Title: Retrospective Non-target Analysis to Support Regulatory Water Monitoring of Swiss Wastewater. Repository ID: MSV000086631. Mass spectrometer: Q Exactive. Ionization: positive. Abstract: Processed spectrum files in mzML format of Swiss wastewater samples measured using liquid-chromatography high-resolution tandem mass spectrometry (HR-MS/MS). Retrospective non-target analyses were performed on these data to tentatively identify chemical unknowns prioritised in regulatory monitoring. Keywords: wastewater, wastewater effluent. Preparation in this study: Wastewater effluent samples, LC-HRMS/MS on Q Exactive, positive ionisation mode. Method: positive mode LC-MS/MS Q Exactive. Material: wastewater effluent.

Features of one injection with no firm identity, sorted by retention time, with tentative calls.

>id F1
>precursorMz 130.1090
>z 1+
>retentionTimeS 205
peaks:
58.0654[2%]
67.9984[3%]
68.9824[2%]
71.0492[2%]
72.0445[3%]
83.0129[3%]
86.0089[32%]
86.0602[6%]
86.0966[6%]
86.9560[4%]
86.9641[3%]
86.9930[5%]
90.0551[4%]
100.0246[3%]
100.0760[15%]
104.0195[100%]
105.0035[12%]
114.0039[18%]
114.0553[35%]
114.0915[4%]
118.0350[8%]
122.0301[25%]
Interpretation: Small ions: 100.0760 C5H10NO+, 86.0966 C5H12N+, 86.0602 C4H8NO+.

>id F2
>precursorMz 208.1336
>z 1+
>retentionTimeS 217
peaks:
77.9462[5%]
78.0829[5%]
87.0440[6%] C4H7O2+
88.0564[5%]
92.0264[100%] C6H4O+•
120.1094[5%]
126.1211[5%]
128.0031[21%]
132.0378[6%]
132.9029[5%]
133.9680[7%]
148.0512[11%]
148.0772[7%]
164.0706[12%] C9H10NO2+ (loss of C3H8)
164.1072[17%] C10H14NO+ (loss of C2H4O)
166.0872[8%] C9H12NO2+ (loss of C3H6)
167.0590[6%]
177.9436[6%]
192.0648[26%]
192.1020[14%] C11H14NO2+ (loss of CH4)
193.0976[20%]
194.0974[6%]
Interpretation: Tentative composition C12H18NO2+. A better scan would help confirm this. Confidence 0.86.

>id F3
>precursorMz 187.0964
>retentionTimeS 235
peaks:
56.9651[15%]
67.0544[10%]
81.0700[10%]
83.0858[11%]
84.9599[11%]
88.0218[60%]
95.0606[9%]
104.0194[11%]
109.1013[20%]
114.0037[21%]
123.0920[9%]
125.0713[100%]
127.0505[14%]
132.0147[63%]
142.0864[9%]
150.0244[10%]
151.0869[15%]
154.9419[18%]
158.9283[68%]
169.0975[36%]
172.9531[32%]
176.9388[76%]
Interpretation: Small ions: 142.0864 C7H12NO2+, 127.0505 C5H7N2O2+, 125.0713 C6H9N2O+, 123.0920 C7H11N2+, 109.1013 C8H13+, 95.0606 C5H7N2+, 83.0858 C6H11+, 81.0700 C6H9+, 67.0544 C5H7+.

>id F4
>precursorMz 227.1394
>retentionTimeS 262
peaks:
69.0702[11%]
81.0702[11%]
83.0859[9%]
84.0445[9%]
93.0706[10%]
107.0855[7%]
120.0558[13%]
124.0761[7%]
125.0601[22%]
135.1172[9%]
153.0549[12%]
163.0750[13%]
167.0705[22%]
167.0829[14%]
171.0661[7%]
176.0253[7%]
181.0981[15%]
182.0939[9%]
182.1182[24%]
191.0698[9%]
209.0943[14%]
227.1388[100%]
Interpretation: Candidate ion formulas, none certain: C11H19N2O3+ (70% of fragment height). Mass differences fit CH3NO to 182.1182, C2H6O to 181.0981. Small ions: 153.0549 C8H9O3+, 135.1172 C10H15+, 125.0601 C7H9O2+, 124.0761 C7H10NO+, 107.0855 C8H11+, 93.0706 C7H9+, 84.0445 C4H6NO+, 83.0859 C6H11+, 81.0702 C6H9+, 69.0702 C5H9+. Commonly read as 84.0445 (glutamate or glutamine fragment), though other structures fit.

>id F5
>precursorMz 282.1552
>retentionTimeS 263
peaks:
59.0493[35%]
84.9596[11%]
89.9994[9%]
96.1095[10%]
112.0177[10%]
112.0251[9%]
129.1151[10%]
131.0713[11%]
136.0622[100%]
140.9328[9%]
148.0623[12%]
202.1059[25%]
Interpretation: Ion formula C11H24NO7+; adduct and structure open. A better scan would help confirm this.

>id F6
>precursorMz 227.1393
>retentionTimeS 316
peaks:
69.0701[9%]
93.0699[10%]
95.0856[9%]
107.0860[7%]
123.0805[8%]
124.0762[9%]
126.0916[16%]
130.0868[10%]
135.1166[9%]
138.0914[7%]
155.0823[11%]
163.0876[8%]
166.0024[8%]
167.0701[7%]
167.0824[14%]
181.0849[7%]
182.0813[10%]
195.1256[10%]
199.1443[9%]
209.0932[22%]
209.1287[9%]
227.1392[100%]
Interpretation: Mass differences fit H2O to 209.1287, CO to 199.1443, C2H7N to 182.0813. Small ions: 167.0824 C8H11N2O2+, 155.0823 C7H11N2O2+, 138.0914 C8H12NO+, 130.0868 C6H12NO2+, 126.0916 C7H12NO+, 124.0762 C7H10NO+, 123.0805 C8H11O+, 107.0860 C8H11+, 95.0856 C7H11+, 93.0699 C7H9+, 69.0701 C5H9+.

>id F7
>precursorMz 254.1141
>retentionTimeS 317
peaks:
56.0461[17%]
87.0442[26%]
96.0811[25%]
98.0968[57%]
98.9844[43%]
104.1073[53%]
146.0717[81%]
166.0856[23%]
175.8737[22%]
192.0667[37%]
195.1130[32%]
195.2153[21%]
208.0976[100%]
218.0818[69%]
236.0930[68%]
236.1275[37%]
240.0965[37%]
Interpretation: Tentative composition C11H16N3O4+. A better scan would help confirm this.

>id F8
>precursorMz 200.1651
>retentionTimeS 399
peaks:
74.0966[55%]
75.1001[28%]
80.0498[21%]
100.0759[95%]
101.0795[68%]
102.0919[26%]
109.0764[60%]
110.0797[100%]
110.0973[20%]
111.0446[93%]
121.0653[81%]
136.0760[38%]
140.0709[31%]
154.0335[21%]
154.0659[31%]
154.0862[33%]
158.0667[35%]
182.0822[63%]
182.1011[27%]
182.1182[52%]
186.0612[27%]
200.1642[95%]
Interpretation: Tentative composition C11H22NO2+.

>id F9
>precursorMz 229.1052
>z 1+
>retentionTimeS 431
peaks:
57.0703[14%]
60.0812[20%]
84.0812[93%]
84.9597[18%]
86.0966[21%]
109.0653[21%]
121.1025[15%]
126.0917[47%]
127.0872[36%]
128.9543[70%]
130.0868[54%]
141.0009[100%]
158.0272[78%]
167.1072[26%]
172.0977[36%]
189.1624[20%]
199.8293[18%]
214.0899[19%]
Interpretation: Small ions: 172.0977 C8H14NO3+, 127.0872 C6H11N2O+, 126.0917 C7H12NO+, 86.0966 C5H12N+, 84.0812 C5H10N+, 60.0812 C3H10N+, 57.0703 C4H9+. Commonly read as 86.0966 (leucine or isoleucine immonium), 84.0812 (lysine or pipecolate immonium), though other structures fit.

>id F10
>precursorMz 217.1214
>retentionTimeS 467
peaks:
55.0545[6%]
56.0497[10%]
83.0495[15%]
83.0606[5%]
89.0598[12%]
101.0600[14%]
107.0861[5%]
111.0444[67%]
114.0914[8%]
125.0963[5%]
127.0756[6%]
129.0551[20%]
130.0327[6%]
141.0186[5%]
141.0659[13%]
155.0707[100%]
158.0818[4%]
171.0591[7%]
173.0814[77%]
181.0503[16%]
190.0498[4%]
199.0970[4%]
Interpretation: Small ions: 127.0756 C7H11O2+, 125.0963 C8H13O+, 111.0444 C6H7O2+, 107.0861 C8H11+, 101.0600 C5H9O2+, 89.0598 C4H9O2+, 83.0495 C5H7O+, 56.0497 C3H6N+, 55.0545 C4H7+.

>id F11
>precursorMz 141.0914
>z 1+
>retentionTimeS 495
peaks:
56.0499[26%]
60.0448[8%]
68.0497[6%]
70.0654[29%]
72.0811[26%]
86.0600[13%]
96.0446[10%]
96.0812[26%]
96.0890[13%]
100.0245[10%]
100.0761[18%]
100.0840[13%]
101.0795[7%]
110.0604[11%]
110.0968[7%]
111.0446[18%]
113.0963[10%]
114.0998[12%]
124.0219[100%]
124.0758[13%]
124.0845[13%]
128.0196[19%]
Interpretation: Mass differences fit CO to 113.0963. Small ions: 113.0963 C7H13O+, 111.0446 C6H7O2+, 110.0604 C6H8NO+, 100.0761 C5H10NO+, 96.0812 C6H10N+, 96.0446 C5H6NO+, 86.0600 C4H8NO+, 72.0811 C4H10N+, 70.0654 C4H8N+, 68.0497 C4H6N+. Commonly read as 70.0654 (proline immonium), though other structures fit.

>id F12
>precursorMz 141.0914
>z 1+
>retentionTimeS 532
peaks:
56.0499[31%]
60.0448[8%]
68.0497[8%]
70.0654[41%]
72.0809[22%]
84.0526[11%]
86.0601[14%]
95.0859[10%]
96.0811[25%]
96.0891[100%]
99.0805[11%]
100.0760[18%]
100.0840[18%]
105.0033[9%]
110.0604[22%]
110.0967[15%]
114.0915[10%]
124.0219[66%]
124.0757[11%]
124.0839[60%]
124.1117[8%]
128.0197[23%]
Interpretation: Mass differences fit C2H2O to 99.0805. Small ions: 110.0604 C6H8NO+, 100.0760 C5H10NO+, 99.0805 C6H11O+, 96.0811 C6H10N+, 95.0859 C7H11+, 86.0601 C4H8NO+, 72.0809 C4H10N+, 70.0654 C4H8N+, 68.0497 C4H6N+. Commonly read as 70.0654 (proline immonium), though other structures fit.

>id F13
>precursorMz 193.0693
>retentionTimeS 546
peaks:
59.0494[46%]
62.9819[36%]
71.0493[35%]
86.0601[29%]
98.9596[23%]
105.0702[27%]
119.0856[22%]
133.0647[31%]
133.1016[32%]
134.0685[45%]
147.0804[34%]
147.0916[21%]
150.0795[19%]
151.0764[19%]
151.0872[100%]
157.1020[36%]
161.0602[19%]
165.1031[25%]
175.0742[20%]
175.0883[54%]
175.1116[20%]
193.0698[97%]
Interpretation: Small ions: 133.1016 C10H13+, 119.0856 C9H11+, 105.0702 C8H9+, 86.0601 C4H8NO+, 71.0493 C4H7O+, 59.0494 C3H7O+.

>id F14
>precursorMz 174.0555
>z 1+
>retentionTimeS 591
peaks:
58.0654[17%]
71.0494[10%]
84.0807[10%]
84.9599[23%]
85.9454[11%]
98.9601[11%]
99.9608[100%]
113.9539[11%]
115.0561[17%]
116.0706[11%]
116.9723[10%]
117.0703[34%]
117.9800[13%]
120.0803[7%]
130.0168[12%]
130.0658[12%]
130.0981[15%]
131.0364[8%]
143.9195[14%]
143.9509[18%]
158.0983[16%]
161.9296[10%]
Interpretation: Mass differences fit CO2 to 130.0658. Small ions: 130.0658 C9H8N+.

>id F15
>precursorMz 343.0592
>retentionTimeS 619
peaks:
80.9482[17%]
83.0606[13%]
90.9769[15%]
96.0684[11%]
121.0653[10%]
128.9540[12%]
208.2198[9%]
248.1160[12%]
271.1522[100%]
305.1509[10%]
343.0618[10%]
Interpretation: Small ions: 121.0653 C8H9O+, 83.0606 C4H7N2+.

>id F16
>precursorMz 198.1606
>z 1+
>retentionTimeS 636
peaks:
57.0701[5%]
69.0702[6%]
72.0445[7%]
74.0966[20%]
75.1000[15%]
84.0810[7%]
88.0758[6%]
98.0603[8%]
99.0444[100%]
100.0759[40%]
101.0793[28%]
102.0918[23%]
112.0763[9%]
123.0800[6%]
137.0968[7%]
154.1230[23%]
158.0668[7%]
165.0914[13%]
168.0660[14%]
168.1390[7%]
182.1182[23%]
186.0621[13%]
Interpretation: Small ions: 168.1390 C10H18NO+, 154.1230 C9H16NO+, 137.0968 C9H13O+, 112.0763 C6H10NO+, 102.0918 C5H12NO+, 100.0759 C5H10NO+, 98.0603 C5H8NO+, 88.0758 C4H10NO+, 84.0810 C5H10N+, 74.0966 C4H12N+, 72.0445 C3H6NO+, 69.0702 C5H9+, 57.0701 C4H9+.

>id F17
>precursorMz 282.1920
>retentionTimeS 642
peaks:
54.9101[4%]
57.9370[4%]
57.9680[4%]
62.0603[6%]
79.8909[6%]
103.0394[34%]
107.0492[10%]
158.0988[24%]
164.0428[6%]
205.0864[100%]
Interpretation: Tentative composition C12H28NO6+. Another ion of the same compound would help confirm this. Much of the strong signal is not assigned to this ion.

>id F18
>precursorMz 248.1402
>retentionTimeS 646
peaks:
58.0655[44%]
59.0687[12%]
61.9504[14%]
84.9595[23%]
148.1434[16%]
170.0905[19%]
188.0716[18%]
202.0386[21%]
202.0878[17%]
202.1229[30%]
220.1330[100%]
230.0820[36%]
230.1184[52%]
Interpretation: Tentative composition C13H18N3O2+. The call may need more than this one scan.

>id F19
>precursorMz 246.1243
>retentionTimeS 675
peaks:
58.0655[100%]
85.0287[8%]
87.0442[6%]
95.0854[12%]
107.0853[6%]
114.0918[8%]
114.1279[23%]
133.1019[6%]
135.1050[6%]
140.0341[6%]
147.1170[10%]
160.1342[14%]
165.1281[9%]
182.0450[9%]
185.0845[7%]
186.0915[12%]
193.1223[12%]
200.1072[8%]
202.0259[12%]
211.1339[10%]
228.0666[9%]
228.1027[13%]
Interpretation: Candidate ion formulas, none certain: C13H16N3O2+ (59% of fragment height). If right, neutral C13H15N3O2, [M+H]+. If C13H16N3O2+: main product ions: 186.0915 C12H12NO+, 147.1170 C11H15+, 133.1019 C10H13+, 114.0918 C6H12NO+, 107.0853 C8H11+, 95.0854 C7H11+, 87.0442 C4H7O2+, 85.0287 C4H5O2+, 58.0655 C3H8N+.

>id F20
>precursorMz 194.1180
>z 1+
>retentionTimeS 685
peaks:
55.0547[15%] C4H7+
73.0286[17%] C3H5O2+
83.0855[35%] C6H11+
93.0701[18%] C7H9+
98.0605[15%] C5H8NO+ (loss of C6H8O)
107.0853[17%] C8H11+ (loss of C3H5NO2)
114.1280[61%]
124.0761[16%] C7H10NO+ (loss of C4H6O)
126.0916[47%] C7H12NO+ (loss of C4H4O)
135.1173[27%] C10H15+ (loss of CHNO2)
136.0760[41%] C8H10NO+ (loss of C3H6O)
136.1209[64%]
146.0611[18%] C9H8NO+ (loss of C2H8O)
150.1284[39%] C10H16N+ (loss of CO2)
164.0437[46%]
164.0707[34%] C9H10NO2+ (loss of C2H6)
164.1070[19%] C10H14NO+ (loss of CH2O)
168.0663[23%]
168.1387[19%]
178.0865[69%] C10H12NO2+ (loss of CH4)
178.1227[100%]
182.0442[19%]
Interpretation: C11H16NO2+; most likely C11H15NO2 as [M+H]+. No structure assigned. Confidence 0.83.

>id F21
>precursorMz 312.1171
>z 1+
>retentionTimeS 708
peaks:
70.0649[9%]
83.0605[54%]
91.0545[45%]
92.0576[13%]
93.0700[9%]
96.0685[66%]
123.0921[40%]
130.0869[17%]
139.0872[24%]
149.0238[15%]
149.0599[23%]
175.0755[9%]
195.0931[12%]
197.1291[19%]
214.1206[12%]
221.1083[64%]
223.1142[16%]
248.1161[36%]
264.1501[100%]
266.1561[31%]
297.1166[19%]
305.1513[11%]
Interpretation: Candidate ion formulas, none certain: C17H18N3OS+ (56% of fragment height). If right, neutral C17H17N3OS, [M+H]+. If C17H18N3OS+: fragments: 264.1501 C17H18N3+, 221.1083 C15H13N2+, 195.0931 C13H11N2+, 139.0872 C7H11N2O+, 123.0921 C7H11N2+, 93.0700 C7H9+, 91.0545 C7H7+, 83.0605 C4H7N2+, 70.0649 C4H8N+.

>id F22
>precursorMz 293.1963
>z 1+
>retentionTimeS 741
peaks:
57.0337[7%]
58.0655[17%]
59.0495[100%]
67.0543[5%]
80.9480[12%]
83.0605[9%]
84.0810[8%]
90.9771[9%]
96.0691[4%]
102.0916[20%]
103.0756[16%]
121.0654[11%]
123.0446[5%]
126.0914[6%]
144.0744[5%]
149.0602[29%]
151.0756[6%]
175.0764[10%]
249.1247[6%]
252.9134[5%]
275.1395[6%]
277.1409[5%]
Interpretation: Small ions: 126.0914 C7H12NO+, 103.0756 C5H11O2+, 102.0916 C5H12NO+, 84.0810 C5H10N+, 83.0605 C4H7N2+, 67.0543 C5H7+, 59.0495 C3H7O+, 58.0655 C3H8N+, 57.0337 C3H5O+.
